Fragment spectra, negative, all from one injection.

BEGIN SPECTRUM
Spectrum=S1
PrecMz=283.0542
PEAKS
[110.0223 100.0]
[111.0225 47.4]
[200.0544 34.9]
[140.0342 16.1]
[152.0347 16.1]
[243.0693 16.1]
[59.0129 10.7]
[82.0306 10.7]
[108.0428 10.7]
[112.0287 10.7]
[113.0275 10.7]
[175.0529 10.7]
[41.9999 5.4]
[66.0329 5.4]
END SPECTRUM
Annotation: By mass alone: 82.0306 C4H4NO-, 59.0129 C2H3O2-. The spectrum may be mixed. RT 2.6 min.

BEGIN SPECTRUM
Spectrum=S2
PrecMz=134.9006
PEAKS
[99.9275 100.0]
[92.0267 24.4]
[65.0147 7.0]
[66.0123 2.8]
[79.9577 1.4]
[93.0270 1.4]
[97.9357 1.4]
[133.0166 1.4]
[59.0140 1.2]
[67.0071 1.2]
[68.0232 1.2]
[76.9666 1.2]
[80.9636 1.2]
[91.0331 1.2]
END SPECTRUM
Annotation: Reads as inorganic or metal-containing ion. RT 2.6 min.

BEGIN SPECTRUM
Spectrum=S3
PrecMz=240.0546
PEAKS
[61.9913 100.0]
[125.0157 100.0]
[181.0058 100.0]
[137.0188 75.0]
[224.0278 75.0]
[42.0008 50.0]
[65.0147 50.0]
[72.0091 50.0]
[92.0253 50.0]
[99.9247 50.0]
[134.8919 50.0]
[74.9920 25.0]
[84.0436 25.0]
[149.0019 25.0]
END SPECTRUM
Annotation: By mass alone: 72.0091 C2H2NO2-. RT 2.6 min.

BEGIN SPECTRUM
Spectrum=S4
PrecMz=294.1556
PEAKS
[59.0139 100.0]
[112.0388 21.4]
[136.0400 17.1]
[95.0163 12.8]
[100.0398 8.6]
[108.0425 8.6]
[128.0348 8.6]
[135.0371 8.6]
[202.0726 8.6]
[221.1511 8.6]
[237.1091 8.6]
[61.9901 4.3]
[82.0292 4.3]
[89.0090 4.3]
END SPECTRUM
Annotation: By mass alone: 59.0139 C2H3O2-. RT 2.7 min.

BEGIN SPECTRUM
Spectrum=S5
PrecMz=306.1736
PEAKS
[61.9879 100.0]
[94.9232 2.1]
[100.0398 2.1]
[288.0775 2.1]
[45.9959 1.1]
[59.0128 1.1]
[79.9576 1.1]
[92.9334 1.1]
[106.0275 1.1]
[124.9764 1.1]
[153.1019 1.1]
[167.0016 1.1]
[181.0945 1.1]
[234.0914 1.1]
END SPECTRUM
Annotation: Tentative formulas, best first: C14H28NO4S- 0.38. RT 2.7 min.

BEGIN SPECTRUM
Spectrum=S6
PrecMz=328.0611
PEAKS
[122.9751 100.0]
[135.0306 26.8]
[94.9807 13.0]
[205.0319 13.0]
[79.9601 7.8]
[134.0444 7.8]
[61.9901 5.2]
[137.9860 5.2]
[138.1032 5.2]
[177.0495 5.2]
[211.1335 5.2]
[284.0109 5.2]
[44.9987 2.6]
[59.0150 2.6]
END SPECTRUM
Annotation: Tentative formulas, best first: C12H14N3O6S- 0.12. The spectrum may be mixed. RT 2.7 min.

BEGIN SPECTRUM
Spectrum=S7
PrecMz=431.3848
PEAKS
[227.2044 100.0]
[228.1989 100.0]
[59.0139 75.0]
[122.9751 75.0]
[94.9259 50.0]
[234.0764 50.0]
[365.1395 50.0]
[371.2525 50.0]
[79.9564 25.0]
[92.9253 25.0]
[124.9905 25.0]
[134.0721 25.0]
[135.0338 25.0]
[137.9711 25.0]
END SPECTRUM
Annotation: By mass alone: 59.0139 C2H3O2-. Tentative formulas, best first: C29H51O2- 0.17. RT 2.7 min.

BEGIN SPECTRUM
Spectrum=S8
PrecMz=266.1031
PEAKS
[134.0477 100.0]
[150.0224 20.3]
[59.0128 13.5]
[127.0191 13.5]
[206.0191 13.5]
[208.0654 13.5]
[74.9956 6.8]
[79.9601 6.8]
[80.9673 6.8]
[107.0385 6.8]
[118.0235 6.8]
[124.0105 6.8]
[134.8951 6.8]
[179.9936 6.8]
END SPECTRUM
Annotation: Tentative formulas, best first: C13H16NO5- 0.95. If right, neutral C13H17NO5, [M-H]-. Under C13H16NO5-: fragment formulas: 150.0224 C7H4NO3-, 134.0477 C4H8NO4-, 59.0128 C2H3O2-. RT 2.7 min.

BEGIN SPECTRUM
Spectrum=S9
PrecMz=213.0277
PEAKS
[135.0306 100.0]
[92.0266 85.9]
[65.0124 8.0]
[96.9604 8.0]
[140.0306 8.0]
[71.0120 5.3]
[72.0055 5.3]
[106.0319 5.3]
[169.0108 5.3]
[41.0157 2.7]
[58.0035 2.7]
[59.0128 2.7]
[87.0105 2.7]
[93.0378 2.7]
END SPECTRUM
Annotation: Tentative formulas, best first: C6H5N4O5- 0.09. RT 2.7 min.

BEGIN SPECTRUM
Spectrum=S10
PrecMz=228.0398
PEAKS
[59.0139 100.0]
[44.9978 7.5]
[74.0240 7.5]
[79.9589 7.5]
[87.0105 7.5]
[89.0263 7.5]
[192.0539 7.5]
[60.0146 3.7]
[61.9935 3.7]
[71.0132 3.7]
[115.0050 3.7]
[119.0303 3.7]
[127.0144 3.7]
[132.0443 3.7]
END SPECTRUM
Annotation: By mass alone: 87.0105 C3H3O3-, 74.0240 C2H4NO2-, 59.0139 C2H3O2-. RT 2.7 min.

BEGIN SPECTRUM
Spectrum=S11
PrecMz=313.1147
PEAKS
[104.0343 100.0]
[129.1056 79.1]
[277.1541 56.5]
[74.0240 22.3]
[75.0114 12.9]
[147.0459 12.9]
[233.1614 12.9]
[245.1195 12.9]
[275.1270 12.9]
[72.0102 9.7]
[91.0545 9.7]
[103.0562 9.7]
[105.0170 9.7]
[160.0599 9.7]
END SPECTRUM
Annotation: Losses from the precursor: SO3 to 233.1614. By mass alone: 129.1056 C6H13N2O-, 74.0240 C2H4NO2-, 72.0102 C2H2NO2-. RT 2.7 min.

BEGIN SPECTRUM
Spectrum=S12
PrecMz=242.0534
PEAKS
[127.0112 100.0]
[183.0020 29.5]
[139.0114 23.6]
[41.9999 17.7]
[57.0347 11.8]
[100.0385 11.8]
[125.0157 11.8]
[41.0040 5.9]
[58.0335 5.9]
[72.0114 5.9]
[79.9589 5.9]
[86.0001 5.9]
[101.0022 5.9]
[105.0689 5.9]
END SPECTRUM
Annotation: By mass alone: 57.0347 C3H5O-, 41.0040 C2HO-. RT 2.7 min.

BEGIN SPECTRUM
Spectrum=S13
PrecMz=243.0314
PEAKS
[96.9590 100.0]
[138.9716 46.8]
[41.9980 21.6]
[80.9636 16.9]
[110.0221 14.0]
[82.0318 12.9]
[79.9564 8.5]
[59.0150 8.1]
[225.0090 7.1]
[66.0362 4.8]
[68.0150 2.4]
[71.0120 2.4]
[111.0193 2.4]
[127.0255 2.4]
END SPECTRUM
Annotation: Reads as inorganic or metal-containing ion. RT 2.7 min.

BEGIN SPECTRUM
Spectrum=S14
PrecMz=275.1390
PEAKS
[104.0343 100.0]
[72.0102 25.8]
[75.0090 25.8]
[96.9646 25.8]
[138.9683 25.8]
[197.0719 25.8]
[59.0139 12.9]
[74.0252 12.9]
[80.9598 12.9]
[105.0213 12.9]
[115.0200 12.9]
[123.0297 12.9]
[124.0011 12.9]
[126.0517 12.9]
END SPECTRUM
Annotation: By mass alone: 75.0090 C2H3O3-, 74.0252 C2H4NO2-, 72.0102 C2H2NO2-, 59.0139 C2H3O2-. RT 2.7 min.

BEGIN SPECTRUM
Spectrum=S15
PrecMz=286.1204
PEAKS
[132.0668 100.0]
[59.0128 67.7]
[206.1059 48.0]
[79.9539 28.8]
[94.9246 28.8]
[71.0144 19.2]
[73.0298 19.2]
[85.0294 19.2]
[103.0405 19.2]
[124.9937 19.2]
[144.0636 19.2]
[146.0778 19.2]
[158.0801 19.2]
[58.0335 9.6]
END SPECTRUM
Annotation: By mass alone: 132.0668 C5H10NO3-, 103.0405 C4H7O3-, 73.0298 C3H5O2-, 71.0144 C3H3O2-, 59.0128 C2H3O2-. RT 2.7 min.

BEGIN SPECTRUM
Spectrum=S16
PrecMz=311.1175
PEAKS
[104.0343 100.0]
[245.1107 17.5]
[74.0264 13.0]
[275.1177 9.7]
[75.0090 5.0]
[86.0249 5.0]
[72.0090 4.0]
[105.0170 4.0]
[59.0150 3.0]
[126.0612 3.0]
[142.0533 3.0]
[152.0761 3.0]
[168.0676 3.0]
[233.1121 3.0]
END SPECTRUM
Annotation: By mass alone: 86.0249 C3H4NO2-, 75.0090 C2H3O3-, 74.0264 C2H4NO2-. Tentative formulas, best first: C13H19N4O3S- 0.16. RT 2.7 min.

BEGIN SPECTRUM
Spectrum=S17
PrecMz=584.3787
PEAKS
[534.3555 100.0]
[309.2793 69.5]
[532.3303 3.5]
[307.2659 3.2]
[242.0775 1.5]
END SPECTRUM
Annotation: Tentative formulas, best first: C31H54NO9- 0.42. RT 2.7 min.

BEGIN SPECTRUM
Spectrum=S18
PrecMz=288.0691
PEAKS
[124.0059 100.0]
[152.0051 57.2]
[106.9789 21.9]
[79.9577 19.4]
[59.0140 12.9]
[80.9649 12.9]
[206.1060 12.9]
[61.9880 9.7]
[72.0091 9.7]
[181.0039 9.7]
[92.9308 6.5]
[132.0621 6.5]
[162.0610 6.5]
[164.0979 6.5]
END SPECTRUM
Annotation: By mass alone: 72.0091 C2H2NO2-, 59.0140 C2H3O2-. RT 2.7 min.

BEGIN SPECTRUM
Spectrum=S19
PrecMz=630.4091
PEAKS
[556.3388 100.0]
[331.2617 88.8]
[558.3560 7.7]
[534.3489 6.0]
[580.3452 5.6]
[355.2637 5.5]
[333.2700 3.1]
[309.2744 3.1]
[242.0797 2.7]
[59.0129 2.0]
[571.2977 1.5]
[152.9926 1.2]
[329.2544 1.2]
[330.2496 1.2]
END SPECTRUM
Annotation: Tentative formulas, best first: C33H62NO6P2- 0.17. RT 2.7 min.

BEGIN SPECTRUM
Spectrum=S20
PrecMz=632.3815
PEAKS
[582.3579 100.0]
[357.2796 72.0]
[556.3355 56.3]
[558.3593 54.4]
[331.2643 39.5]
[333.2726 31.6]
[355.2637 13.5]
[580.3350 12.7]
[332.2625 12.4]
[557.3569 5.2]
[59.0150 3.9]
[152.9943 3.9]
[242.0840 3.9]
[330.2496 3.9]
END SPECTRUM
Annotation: Tentative formulas, best first: C35H54NO9- 0.11. RT 2.7 min.

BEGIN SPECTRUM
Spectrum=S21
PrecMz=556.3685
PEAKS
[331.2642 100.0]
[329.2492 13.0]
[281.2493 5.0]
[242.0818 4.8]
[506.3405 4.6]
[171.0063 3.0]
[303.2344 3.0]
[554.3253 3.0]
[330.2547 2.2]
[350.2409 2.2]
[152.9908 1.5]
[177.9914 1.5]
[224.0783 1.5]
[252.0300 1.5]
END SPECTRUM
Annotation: Unknown. RT 2.7 min.

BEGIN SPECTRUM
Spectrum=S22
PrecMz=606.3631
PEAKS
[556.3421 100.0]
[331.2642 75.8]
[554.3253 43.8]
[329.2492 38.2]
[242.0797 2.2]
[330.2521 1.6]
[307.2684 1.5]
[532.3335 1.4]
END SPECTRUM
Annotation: Tentative formulas, best first: C33H52NO9- 0.32. RT 2.7 min.

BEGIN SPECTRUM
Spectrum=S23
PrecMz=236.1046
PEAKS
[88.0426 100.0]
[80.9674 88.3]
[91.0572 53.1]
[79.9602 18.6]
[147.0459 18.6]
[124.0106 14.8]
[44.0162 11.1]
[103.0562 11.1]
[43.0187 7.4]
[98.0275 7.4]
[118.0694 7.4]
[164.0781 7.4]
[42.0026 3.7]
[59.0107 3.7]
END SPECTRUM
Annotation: By mass alone: 88.0426 C3H6NO2-, 43.0187 C2H3O-. RT 2.7 min.

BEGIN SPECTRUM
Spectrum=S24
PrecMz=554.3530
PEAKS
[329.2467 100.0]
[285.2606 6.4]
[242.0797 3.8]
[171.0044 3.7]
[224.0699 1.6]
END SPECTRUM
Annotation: No annotation. RT 2.7 min.

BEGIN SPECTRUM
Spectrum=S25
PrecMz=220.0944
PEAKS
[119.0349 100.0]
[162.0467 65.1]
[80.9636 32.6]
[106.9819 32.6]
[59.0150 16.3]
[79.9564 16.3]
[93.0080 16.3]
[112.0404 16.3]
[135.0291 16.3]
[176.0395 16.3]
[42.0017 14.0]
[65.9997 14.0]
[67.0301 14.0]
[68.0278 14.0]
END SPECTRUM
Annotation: By mass alone: 67.0301 C3H3N2-, 59.0150 C2H3O2-. RT 2.8 min.

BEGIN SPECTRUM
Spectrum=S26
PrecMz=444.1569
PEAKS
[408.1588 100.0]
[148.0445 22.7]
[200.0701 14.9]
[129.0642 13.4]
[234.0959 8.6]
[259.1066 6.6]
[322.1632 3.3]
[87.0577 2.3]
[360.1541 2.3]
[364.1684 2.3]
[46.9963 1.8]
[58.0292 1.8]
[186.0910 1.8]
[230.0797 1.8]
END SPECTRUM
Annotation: Tentative formulas, best first: C22H26N3O5S- 0.30. RT 2.8 min.

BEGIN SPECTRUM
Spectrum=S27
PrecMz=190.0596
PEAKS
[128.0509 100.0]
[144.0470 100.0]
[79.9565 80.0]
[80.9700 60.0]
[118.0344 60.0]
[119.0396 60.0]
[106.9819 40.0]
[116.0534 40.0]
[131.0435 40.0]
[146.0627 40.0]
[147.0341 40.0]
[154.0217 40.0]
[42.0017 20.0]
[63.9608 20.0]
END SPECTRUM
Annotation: Unknown. RT 2.8 min.

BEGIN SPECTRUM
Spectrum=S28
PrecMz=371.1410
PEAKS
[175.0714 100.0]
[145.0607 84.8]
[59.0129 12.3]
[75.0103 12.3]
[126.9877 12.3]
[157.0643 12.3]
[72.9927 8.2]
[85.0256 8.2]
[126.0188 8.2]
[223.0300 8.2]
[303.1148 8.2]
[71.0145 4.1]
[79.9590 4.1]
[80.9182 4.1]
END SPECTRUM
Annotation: By mass alone: 75.0103 C2H3O3-, 72.9927 C2HO3-, 59.0129 C2H3O2-. RT 2.8 min.

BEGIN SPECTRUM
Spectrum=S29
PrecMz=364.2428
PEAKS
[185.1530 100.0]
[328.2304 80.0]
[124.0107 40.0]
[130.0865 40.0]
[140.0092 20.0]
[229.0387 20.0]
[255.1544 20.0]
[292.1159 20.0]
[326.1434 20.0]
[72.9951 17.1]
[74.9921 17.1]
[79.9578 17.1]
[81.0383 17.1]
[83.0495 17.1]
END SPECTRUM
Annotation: By mass alone: 72.9951 C2HO3-. RT 2.8 min.

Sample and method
Organism: Haliotis discus hannai
Acquired on: ABI Sciex 5600 TripleTOF
Acclimation: 30 °C for 62 days
Material: hepatopancreas
Treatment: 31 °C acute heat for 3 hours
Method: negative ion mode, HILIC
Sample: heat exposure: group H exposure to 31°C for 3hours; chromatography: HILIC; Acquity UPLC BEH Amide (100 x 2.1mm, 1.7µm)
Study: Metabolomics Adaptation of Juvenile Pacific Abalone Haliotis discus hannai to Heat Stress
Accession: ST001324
